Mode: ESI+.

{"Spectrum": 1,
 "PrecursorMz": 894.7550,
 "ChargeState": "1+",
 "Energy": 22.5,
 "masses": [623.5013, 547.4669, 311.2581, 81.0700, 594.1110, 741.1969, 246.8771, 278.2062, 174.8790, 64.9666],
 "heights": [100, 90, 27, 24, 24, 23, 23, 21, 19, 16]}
Ion C57H100NO6+, likely [M+NH4]+ of C57H96O6; structure open. RT 13.3 min.

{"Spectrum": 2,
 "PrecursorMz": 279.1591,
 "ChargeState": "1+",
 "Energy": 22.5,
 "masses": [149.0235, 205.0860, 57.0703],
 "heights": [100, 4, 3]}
Ion C16H23O4+, likely [M+H]+ of C16H22O4; structure open. Class: Benzene and substituted derivatives. Estimated probability 0.72. RT 13.3 min.
Candidates for C16H22O4 [M+H]+, with the chance of each: 0.44 Dibutyl phthalate, CCCCOC(=O)c1ccccc1C(=O)OCCCC | 0.08 Diisobutyl phthalate, CC(C)COC(=O)c1ccccc1C(=O)OCC(C)C | 0.07 Butyl isobutyl phthalate, CCCCOC(=O)c1ccccc1C(=O)OCC(C)C | 0.05 Octyl hydrogen phthalate, CCCCCCCCOC(=O)c1ccccc1C(=O)O | 0.36 none of these
Assigned peaks: 149.0235 C8H5O3+ | 205.0860 C12H13O3+ loss of C4H10O

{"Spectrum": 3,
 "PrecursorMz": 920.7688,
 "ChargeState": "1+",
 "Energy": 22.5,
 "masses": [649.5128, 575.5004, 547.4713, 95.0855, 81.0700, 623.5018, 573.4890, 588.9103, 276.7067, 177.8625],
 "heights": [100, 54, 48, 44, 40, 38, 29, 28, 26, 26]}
Ion formula C59H102NO6+; adduct and structure open. Class: Glycerolipids. Estimated probability 1.00. RT 13.4 min.
Assigned peaks: 81.0700 C6H9+ | 95.0855 C7H11+ | 547.4713 C35H63O4+ | 573.4890 C37H65O4+ | 575.5004 C37H67O4+ | 623.5018 C41H67O4+

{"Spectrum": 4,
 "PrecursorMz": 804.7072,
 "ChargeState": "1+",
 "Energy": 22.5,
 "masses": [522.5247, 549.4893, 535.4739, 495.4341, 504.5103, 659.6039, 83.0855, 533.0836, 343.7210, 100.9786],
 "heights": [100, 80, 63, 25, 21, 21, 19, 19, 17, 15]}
Best ion formula, uncertain: C50H94NO6+. Estimated probability 0.72. RT 13.4 min.
Assigned peaks: 83.0855 C6H11+ | 522.5247 C34H68NO2+ | 535.4739 C34H63O4+ | 549.4893 C35H65O4+

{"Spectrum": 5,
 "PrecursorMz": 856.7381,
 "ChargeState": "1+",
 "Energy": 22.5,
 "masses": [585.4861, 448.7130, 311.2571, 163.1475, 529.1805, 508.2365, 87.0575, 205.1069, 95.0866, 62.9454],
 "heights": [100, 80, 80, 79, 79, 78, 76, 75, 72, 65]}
Ion C54H98NO6+, likely [M+NH4]+ of C54H94O6; structure open. RT 13.4 min.

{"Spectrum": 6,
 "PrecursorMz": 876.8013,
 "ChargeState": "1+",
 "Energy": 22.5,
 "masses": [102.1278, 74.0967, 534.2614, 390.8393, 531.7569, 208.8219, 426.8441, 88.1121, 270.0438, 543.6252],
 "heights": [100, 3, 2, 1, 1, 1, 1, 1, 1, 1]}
Best ion formula, uncertain: C55H106NO6+. Estimated probability 0.85. RT 13.4 min.

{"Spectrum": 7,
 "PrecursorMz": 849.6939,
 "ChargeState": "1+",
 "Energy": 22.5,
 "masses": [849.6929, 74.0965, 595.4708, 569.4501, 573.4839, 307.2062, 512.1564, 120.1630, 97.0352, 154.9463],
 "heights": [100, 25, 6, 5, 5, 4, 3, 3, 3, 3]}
Best ion formula, uncertain: C53H94NaO6+. This scan alone may not settle the call. RT 13.4 min.

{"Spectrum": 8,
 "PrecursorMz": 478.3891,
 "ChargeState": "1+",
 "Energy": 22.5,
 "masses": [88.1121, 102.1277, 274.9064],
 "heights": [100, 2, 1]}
Best ion formula, uncertain: C29H52NO4+. Estimated probability 0.90. RT 13.4 min.
Assigned peaks: 88.1121 C5H14N+

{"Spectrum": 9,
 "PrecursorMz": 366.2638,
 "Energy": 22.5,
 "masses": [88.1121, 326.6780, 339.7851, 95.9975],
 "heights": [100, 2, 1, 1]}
Best ion formula, uncertain: C21H36NO4+. Estimated probability 0.55. RT 13.4 min.
Assigned peaks: 88.1121 C5H14N+

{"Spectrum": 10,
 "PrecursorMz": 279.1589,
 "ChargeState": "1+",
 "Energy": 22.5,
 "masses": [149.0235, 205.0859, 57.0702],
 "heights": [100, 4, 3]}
Ion C16H23O4+, likely [M+H]+ of C16H22O4; structure open. Class: Benzene and substituted derivatives. Estimated probability 0.74. RT 13.5 min.
Candidates for C16H22O4 [M+H]+, with the chance of each: 0.44 Dibutyl phthalate, CCCCOC(=O)c1ccccc1C(=O)OCCCC | 0.09 Diisobutyl phthalate, CC(C)COC(=O)c1ccccc1C(=O)OCC(C)C | 0.05 Butyl isobutyl phthalate, CCCCOC(=O)c1ccccc1C(=O)OCC(C)C | 0.05 Octyl hydrogen phthalate, CCCCCCCCOC(=O)c1ccccc1C(=O)O | 0.37 none of these
Assigned peaks: 149.0235 C8H5O3+

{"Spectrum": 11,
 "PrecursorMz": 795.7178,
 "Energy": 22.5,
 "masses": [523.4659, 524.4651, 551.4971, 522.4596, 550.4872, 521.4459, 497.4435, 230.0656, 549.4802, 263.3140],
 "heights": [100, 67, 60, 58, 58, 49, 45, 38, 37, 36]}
Best ion formula, uncertain: C48H95N2O6+. This scan alone may not settle the call. RT 13.5 min.

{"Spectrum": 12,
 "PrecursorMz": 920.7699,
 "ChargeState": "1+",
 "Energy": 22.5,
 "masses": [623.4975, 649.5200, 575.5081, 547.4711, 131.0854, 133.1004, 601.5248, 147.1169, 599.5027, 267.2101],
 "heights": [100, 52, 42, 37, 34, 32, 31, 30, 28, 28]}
Ion formula C59H102NO6+; adduct and structure open. Class: Glycerolipids. Estimated probability 1.00. RT 13.5 min.
Assigned peaks: 131.0854 C10H11+ | 133.1004 C10H13+ | 147.1169 C11H15+ | 267.2101 C20H27+ | 547.4711 C35H63O4+ | 575.5081 C40H65NO+• | 599.5027 C39H67O4+ | 649.5200 C43H69O4+

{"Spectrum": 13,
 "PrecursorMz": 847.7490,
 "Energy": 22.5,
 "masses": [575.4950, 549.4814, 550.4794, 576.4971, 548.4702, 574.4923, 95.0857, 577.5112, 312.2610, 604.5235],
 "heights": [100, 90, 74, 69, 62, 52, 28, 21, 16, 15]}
Ion formula C52H99N2O6+; adduct and structure open. Another ion of the same compound would help confirm this. Estimated probability 0.96. RT 13.5 min.
Assigned peaks: 95.0857 C7H11+ | 548.4702 C34H62NO4+ | 549.4814 C30H65N2O6+ | 576.4971 C36H66NO4+

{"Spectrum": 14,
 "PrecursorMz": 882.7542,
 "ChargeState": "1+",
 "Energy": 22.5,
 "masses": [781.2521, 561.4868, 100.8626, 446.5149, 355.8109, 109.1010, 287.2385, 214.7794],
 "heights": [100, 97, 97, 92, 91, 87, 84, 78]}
Best ion formula, uncertain: C56H100NO6+. Much of the strong signal is not assigned to this ion. RT 13.5 min.

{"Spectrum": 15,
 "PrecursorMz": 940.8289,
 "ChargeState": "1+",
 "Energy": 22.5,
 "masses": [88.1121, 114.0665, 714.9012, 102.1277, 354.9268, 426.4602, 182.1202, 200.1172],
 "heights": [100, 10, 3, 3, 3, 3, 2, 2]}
Best ion formula, uncertain: C60H110NO6+. Estimated probability 0.68. RT 13.5 min.

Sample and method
Organism: Homo sapiens
MS platform: Thermo Q Exactive Orbitrap
Treatment: untreated control
Time: 24 h
Strain: HepG2
Method: Reversed phase; Acquity CSH C18 (100 x 2.1mm, 1.7um)
Material: HepG2 cells
Sample metadata: variable: Control
Project: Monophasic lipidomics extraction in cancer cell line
